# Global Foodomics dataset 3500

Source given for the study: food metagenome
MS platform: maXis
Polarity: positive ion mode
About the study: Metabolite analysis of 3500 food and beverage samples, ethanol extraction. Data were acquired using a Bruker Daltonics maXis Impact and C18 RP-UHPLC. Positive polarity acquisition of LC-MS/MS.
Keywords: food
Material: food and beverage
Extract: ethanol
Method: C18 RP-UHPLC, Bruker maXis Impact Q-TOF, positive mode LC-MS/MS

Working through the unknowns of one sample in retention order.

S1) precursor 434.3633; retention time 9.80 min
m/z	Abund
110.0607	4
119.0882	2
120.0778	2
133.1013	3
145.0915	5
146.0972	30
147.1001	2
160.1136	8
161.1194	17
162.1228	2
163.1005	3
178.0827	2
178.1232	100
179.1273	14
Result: Likely formula C27H47NO3 ([M+H]+, ion C27H48NO3+).
Assigned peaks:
- 110.0607 C6H8NO+
- 146.0972 C10H12N+
- 160.1136 C11H14N+
- 178.1232 C11H16NO+

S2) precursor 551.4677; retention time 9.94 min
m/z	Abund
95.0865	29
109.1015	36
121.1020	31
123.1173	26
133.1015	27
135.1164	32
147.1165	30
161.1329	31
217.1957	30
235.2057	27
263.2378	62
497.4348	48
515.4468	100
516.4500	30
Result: Ion formula probably C34H63O5+.
Assigned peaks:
- 95.0865 C7H11+
- 109.1015 C8H13+
- 121.1020 C9H13+
- 123.1173 C9H15+
- 133.1015 C10H13+
- 135.1164 C10H15+
- 147.1165 C11H15+
- 161.1329 C12H17+
- 217.1957 C16H25+
- 235.2057 C16H27O+
- 263.2378 C18H31O+
- 515.4468 C34H59O3+ loss of 2 H2O

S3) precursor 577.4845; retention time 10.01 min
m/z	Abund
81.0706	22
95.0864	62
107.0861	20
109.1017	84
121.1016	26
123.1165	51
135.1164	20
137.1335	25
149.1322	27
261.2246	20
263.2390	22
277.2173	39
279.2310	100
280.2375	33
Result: Ion formula probably C36H65O5+.
Assigned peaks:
- 81.0706 C6H9+
- 95.0864 C7H11+
- 107.0861 C8H11+
- 109.1017 C8H13+
- 121.1016 C9H13+
- 123.1165 C9H15+
- 135.1164 C10H15+
- 137.1335 C10H17+
- 149.1322 C11H17+
- 263.2390 C18H31O+
- 277.2173 C18H29O2+

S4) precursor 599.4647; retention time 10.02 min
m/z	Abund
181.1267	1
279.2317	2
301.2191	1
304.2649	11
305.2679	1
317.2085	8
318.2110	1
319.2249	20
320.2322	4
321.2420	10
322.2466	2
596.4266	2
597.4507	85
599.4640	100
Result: Ion formula probably C36H64NaO5+. A better scan would help confirm this.

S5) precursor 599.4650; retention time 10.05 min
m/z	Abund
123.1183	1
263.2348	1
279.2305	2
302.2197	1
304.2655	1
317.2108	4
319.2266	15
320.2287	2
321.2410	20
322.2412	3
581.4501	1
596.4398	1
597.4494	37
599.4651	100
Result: Likely formula C36H64O5 ([M+Na]+, ion C36H64NaO5+).
Assigned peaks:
- 279.2305 C16H32NaO2+
- 317.2108 C18H30NaO3+
- 319.2266 C18H32NaO3+
- 321.2410 C18H34NaO3+
- 599.4651 C36H64NaO5+ precursor

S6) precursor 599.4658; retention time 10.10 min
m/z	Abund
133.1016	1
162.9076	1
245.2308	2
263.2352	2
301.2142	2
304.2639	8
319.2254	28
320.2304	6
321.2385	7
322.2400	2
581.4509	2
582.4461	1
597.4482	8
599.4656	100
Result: Ion formula probably C36H64NaO5+. A better scan would help confirm this.

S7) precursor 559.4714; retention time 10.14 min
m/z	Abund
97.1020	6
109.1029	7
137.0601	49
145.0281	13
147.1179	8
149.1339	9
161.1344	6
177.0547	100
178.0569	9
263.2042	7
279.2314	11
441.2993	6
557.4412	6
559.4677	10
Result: Composition C34H64NaO4+; not identified further. Another ion of the same compound would help confirm this.

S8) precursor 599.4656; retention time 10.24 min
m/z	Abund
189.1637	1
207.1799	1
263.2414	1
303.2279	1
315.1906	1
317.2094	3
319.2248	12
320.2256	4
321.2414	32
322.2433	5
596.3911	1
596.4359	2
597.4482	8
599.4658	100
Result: Ion formula probably C36H64NaO5+. A better scan would help confirm this.
Assigned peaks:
- 317.2094 C18H30NaO3+
- 319.2248 C18H32NaO3+
- 321.2414 C18H34NaO3+
- 599.4658 C36H64NaO5+ precursor

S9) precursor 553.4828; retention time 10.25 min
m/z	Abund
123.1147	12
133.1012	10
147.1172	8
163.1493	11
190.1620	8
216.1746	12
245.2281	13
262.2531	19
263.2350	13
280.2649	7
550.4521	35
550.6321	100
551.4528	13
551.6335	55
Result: Ion formula probably C34H65O5+. Another ion of the same compound would help confirm this. Some main peaks are unassigned, so the spectrum may be mixed.

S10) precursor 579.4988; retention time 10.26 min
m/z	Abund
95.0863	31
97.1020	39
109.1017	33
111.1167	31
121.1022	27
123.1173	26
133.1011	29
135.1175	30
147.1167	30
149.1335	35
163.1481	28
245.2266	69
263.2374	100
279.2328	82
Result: Ion formula probably C36H67O5+.
Possible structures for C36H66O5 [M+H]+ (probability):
- CCCCCCC(O)CC=CCCCCCCCC(=O)OC(CC=CCCCCCCCC(=O)O)CCCCCC: 0.16
- CCCCCCC(O)CC=CCCCCCCCC(=O)OC(=O)CCCCCCCC=CCC(O)CCCCCC: 0.07
- CCCCCCC(CC=CCCCCCCCC(=O)O)OC(CC=CCCCCCCCC(=O)O)CCCCCC: 0.05
- 10-[(Z)-10-hydroxyoctadec-12-enoyl]oxyoctadec-12-enoic acid, CCCCCC=CCC(O)CCCCCCCCC(=O)OC(CC=CCCCCC)CCCCCCCCC(=O)O: 0.03
- none of these: 0.69
Assigned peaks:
- 95.0863 C7H11+
- 97.1020 C7H13+
- 109.1017 C8H13+
- 111.1167 C8H15+
- 121.1022 C9H13+
- 123.1173 C9H15+
- 133.1011 C10H13+
- 135.1175 C10H15+
- 147.1167 C11H15+
- 149.1335 C11H17+
- 163.1481 C12H19+
- 245.2266 C18H29+
- 263.2374 C18H31O+
- 279.2328 C18H31O2+

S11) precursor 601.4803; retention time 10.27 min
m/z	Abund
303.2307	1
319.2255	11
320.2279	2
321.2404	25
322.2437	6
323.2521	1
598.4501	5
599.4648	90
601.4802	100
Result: Likely formula C36H66O5 ([M+Na]+, ion C36H66NaO5+).

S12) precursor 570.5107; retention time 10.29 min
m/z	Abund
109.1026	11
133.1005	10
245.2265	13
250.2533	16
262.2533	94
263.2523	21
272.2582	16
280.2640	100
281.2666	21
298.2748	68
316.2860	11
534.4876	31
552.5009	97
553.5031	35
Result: Likely formula C34H67NO5 ([M+H]+, ion C34H68NO5+).
Assigned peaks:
- 245.2265 C18H29+
- 250.2533 C17H32N+
- 262.2533 C18H32N+
- 280.2640 C18H34NO+
- 298.2748 C18H36NO2+
- 316.2860 C18H38NO3+
- 552.5009 C34H66NO4+ loss of H2O

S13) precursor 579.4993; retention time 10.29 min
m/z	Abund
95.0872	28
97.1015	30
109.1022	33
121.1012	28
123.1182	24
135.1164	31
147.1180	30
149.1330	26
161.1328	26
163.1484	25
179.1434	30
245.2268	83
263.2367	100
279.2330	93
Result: Ion formula probably C36H67O5+.
Possible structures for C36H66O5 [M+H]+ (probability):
- CCCCCCC(O)CC=CCCCCCCCC(=O)OC(CC=CCCCCCCCC(=O)O)CCCCCC: 0.16
- CCCCCCC(O)CC=CCCCCCCCC(=O)OC(=O)CCCCCCCC=CCC(O)CCCCCC: 0.07
- CCCCCCC(CC=CCCCCCCCC(=O)O)OC(CC=CCCCCCCCC(=O)O)CCCCCC: 0.05
- 10-[(Z)-10-hydroxyoctadec-12-enoyl]oxyoctadec-12-enoic acid, CCCCCC=CCC(O)CCCCCCCCC(=O)OC(CC=CCCCCC)CCCCCCCCC(=O)O: 0.03
- none of these: 0.69
Assigned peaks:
- 97.1015 C7H13+
- 109.1022 C8H13+
- 121.1012 C9H13+
- 123.1182 C9H15+
- 135.1164 C10H15+
- 147.1180 C11H15+
- 149.1330 C11H17+
- 161.1328 C12H17+
- 163.1484 C12H19+
- 179.1434 C12H19O+
- 245.2268 C18H29+
- 279.2330 C18H31O2+

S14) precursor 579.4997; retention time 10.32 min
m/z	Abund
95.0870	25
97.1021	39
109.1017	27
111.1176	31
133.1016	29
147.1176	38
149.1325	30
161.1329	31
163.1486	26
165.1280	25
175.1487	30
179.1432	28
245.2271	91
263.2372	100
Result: Ion formula probably C36H67O5+.
Possible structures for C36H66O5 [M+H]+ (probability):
- CCCCCCC(O)CC=CCCCCCCCC(=O)OC(CC=CCCCCCCCC(=O)O)CCCCCC: 0.16
- CCCCCCC(O)CC=CCCCCCCCC(=O)OC(=O)CCCCCCCC=CCC(O)CCCCCC: 0.07
- CCCCCCC(CC=CCCCCCCCC(=O)O)OC(CC=CCCCCCCCC(=O)O)CCCCCC: 0.05
- 10-[(Z)-10-hydroxyoctadec-12-enoyl]oxyoctadec-12-enoic acid, CCCCCC=CCC(O)CCCCCCCCC(=O)OC(CC=CCCCCC)CCCCCCCCC(=O)O: 0.03
- none of these: 0.69
Assigned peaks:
- 97.1021 C7H13+
- 109.1017 C8H13+
- 111.1176 C8H15+
- 133.1016 C10H13+
- 147.1176 C11H15+
- 149.1325 C11H17+
- 161.1329 C12H17+
- 163.1486 C12H19+
- 165.1280 C11H17O+
- 175.1487 C13H19+
- 179.1432 C12H19O+
- 245.2271 C18H29+
- 263.2372 C18H31O+

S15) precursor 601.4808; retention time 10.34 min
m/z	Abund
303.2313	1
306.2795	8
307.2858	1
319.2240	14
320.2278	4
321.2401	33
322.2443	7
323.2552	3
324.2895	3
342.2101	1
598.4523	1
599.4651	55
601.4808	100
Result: Ion formula probably C36H66NaO5+. A better scan would help confirm this.

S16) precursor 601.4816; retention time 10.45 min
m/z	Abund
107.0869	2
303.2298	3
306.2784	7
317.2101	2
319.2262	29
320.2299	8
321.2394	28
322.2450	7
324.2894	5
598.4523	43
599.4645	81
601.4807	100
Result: Ion formula probably C36H66NaO5+. A better scan would help confirm this.

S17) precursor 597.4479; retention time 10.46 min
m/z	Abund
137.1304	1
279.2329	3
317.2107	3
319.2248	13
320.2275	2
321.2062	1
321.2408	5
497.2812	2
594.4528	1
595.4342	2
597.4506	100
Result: Likely formula C36H62O5 ([M+Na]+, ion C36H62NaO5+).
Possible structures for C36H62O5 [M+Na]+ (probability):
- CCC=CCC=CCC(O)CCCCCCCCC(=O)OC(CC=CCC=CCC)CCCCCCCCC(=O)O: 0.07
- CCC=CCCC(O)CC=CCCCCCCCC(=O)OC(CC=CCCCCCCCC(=O)O)CCC=CCC: 0.04
- CCCCCC1OC1CC=CCCCCCCCC(=O)OC(=O)CCCCCCCC=CCC1OC1CCCCC (in silico): 0.03
- none of these: 0.86
Assigned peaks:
- 279.2329 C18H31O2+
- 317.2107 C18H30NaO3+
- 319.2248 C18H32NaO3+
- 321.2408 C18H34NaO3+
- 597.4506 C36H62NaO5+ precursor

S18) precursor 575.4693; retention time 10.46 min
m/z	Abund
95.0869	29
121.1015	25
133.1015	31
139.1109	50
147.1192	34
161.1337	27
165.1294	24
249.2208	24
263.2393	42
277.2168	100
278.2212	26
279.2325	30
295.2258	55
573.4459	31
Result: Ion formula probably C36H63O5+. Another ion of the same compound would help confirm this.

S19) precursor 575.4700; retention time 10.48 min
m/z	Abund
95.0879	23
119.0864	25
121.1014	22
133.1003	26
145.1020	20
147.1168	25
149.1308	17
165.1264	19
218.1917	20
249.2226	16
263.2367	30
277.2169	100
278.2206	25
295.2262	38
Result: Likely formula C36H62O5 ([M+H]+, ion C36H63O5+). Another ion of the same compound would help confirm this.
Assigned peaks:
- 119.0864 C9H11+
- 121.1014 C9H13+
- 145.1020 C11H13+
- 147.1168 C11H15+
- 249.2226 C17H29O+
- 277.2169 C18H29O2+

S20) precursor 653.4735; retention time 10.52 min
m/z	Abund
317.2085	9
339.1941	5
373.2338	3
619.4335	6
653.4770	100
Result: Ion formula probably C39H66NaO6+. A better scan would help confirm this.

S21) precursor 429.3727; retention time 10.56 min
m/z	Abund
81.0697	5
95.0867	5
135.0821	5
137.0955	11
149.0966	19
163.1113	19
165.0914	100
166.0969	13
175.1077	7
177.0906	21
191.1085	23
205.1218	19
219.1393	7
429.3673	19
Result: Composition C29H49O2+; not identified further. Class: Prenol lipids. A better scan would help confirm this.
Possible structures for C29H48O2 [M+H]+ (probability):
- C=C(C)CCCC(C)CCCC(C)CCCC1(C)CCc2c(C)c(O)c(C)c(C)c2O1: 0.30
- C=C(C)C(CCC(C)CCCC(C)C)CCC1(C)CCc2c(C)c(O)c(C)c(C)c2O1: 0.03
- none of these: 0.67
Assigned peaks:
- 81.0697 C6H9+
- 95.0867 C7H11+
- 149.0966 C10H13O+
- 165.0914 C10H13O2+
- 219.1393 C14H19O2+

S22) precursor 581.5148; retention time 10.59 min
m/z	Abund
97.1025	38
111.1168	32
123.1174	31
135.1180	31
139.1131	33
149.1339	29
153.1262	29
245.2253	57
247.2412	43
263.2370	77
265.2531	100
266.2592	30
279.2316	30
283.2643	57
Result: Tentatively 12-[(Z,12R)-12-hydroxyoctadec-9-enoyl]oxyoctadecanoic acid, CCCCCCC(O)CC=CCCCCCCCC(=O)OC(CCCCCC)CCCCCCCCCCC(=O)O or a related isomer (C36H68O5, [M+H]+). Class: Fatty Acyls. A better scan would help confirm this.
Possible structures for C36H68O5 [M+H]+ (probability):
- 12-[(Z,12R)-12-hydroxyoctadec-9-enoyl]oxyoctadecanoic acid, CCCCCCC(O)CC=CCCCCCCCC(=O)OC(CCCCCC)CCCCCCCCCCC(=O)O: 0.22
- none of these: 0.78
Assigned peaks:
- 97.1025 C7H13+
- 111.1168 C8H15+
- 123.1174 C9H15+
- 135.1180 C10H15+
- 139.1131 C9H15O+
- 149.1339 C11H17+
- 263.2370 C18H31O+
- 265.2531 C18H33O+
- 283.2643 C18H35O2+

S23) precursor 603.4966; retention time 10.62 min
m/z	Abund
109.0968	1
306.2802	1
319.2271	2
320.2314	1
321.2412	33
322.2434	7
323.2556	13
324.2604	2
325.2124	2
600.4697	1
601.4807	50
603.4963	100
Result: Likely formula C36H68O5 ([M+Na]+, ion C36H68NaO5+).

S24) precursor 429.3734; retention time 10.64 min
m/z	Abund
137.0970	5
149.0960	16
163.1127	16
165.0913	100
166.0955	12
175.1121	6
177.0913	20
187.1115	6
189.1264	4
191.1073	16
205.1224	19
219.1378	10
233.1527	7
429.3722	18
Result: Likely formula C29H48O2 ([M+H]+, ion C29H49O2+).
Possible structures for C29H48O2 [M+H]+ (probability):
- C=C(C)CCCC(C)CCCC(C)CCCC1(C)CCc2c(C)c(O)c(C)c(C)c2O1: 0.30
- C=C(C)C(CCC(C)CCCC(C)C)CCC1(C)CCc2c(C)c(O)c(C)c(C)c2O1: 0.03
- none of these: 0.67
Assigned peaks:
- 137.0970 C9H13O+
- 149.0960 C10H13O+
- 163.1127 C11H15O+
- 165.0913 C10H13O2+
- 175.1121 C12H15O+
- 177.0913 C11H13O2+
- 191.1073 C12H15O2+
- 205.1224 C13H17O2+
- 429.3722 C29H49O2+ precursor

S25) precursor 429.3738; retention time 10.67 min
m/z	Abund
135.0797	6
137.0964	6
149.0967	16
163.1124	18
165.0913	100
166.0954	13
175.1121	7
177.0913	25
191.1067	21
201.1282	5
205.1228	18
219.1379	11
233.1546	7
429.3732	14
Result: Likely formula C29H48O2 ([M+H]+, ion C29H49O2+). Class: Prenol lipids.
Possible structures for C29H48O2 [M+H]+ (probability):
- C=C(C)CCCC(C)CCCC(C)CCCC1(C)CCc2c(C)c(O)c(C)c(C)c2O1: 0.30
- C=C(C)C(CCC(C)CCCC(C)C)CCC1(C)CCc2c(C)c(O)c(C)c(C)c2O1: 0.03
- none of these: 0.67
Assigned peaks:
- 137.0964 C9H13O+
- 149.0967 C10H13O+
- 163.1124 C11H15O+
- 165.0913 C10H13O2+
- 175.1121 C12H15O+
- 177.0913 C11H13O2+
- 191.1067 C12H15O2+
- 201.1282 C14H17O+
- 205.1228 C13H17O2+
- 219.1379 C14H19O2+
- 233.1546 C15H21O2+ loss of C14H28
- 429.3732 C29H49O2+ precursor

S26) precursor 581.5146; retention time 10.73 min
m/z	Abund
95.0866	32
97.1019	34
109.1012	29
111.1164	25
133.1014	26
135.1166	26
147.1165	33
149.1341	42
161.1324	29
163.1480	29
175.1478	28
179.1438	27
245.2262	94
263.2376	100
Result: Ion formula probably C36H69O5+.
Assigned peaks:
- 95.0866 C7H11+
- 97.1019 C7H13+
- 109.1012 C8H13+
- 111.1164 C8H15+
- 133.1014 C10H13+
- 135.1166 C10H15+
- 147.1165 C11H15+
- 161.1324 C12H17+
- 163.1480 C12H19+
- 179.1438 C12H19O+
- 263.2376 C18H31O+

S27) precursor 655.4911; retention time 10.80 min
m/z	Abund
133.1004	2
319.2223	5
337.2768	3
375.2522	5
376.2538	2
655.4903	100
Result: Ion formula probably C39H68NaO6+. A better scan would help confirm this.

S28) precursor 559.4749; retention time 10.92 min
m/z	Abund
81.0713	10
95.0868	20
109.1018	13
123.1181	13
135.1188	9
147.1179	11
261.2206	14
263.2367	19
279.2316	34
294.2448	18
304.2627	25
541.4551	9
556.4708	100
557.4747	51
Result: Ion formula probably C36H63O4+. A better scan would help confirm this.

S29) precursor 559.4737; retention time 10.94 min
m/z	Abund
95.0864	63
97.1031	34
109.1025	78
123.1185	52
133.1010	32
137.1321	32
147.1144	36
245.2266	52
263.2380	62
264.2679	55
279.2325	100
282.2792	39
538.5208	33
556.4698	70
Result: By mass alone: 95.0864 C7H11+. Formula: undetermined. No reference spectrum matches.
